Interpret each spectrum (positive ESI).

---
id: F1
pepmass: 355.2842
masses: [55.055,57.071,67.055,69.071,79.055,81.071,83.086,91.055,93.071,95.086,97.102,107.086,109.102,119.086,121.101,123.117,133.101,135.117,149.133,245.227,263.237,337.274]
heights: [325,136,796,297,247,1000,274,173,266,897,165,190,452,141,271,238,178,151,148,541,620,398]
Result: Ion C21H39O4+, likely [M+H]+ of C21H38O4; structure open. Energy setting: 27.5.
Fragment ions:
  55.055 C4H7+
  57.071 C4H9+
  67.055 C5H7+
  69.071 C5H9+
  79.055 C6H7+
  81.071 C6H9+
  83.086 C6H11+
  91.055 C7H7+
  93.071 C7H9+
  95.086 C7H11+
  97.102 C7H13+
  107.086 C8H11+
  109.102 C8H13+
  119.086 C9H11+
  121.101 C9H13+
  123.117 C9H15+
  133.101 C10H13+
  135.117 C10H15+
  149.133 C11H17+
  245.227 C18H29+
  263.237 C18H31O+

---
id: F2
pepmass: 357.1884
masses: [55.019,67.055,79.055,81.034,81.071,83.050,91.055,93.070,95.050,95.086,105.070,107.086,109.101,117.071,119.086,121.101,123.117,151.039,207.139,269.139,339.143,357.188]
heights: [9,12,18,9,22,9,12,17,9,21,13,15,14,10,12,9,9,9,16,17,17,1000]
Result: Low-mass fragments fit 121.101 C9H13+, 119.086 C9H11+, 117.071 C9H9+, 109.101 C8H13+, 107.086 C8H11+, 105.070 C8H9+, 95.086 C7H11+, 95.050 C6H7O+, 93.070 C7H9+, 91.055 C7H7+, 83.050 C5H7O+, 81.071 C6H9+, 81.034 C5H5O+, 79.055 C6H7+. Often a marker: 91.055 (benzyl or tropylium); isomers are possible. Ranked ion formulas (unconfirmed): C22H29O2S+ (score 0.29, explains 71%); C16H30NaO7+ (score 0.15, explains 81%). Energy setting: 27.5.

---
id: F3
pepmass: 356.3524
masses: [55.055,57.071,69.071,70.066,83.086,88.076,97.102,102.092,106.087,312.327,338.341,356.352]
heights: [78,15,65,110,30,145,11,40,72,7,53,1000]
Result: [M+H]+ of C22H45NO2; probably n-oleyldiethanolamine, CCCCCCCCC=CCCCCCCCCN(CCO)CCO or a near isomer. Energy setting: 27.5.
Fragment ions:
  55.055 C4H7+
  57.071 C4H9+
  69.071 C5H9+
  70.066 C4H8N+
  83.086 C6H11+
  88.076 C4H10NO+
  97.102 C7H13+
  102.092 C5H12NO+
  106.087 C4H12NO2+
  312.327 C20H42NO+
  356.352 C22H46NO2+ (precursor)
Candidates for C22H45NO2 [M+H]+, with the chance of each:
  n-oleyldiethanolamine, CCCCCCCCC=CCCCCCCCCN(CCO)CCO, p=0.72
  not listed, p=0.28

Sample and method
Species named by the depositors: Canna indica
Instrument: Q Exactive
Data set: Reference metabolome of Canna indica, several tissues, redundant spectra removed
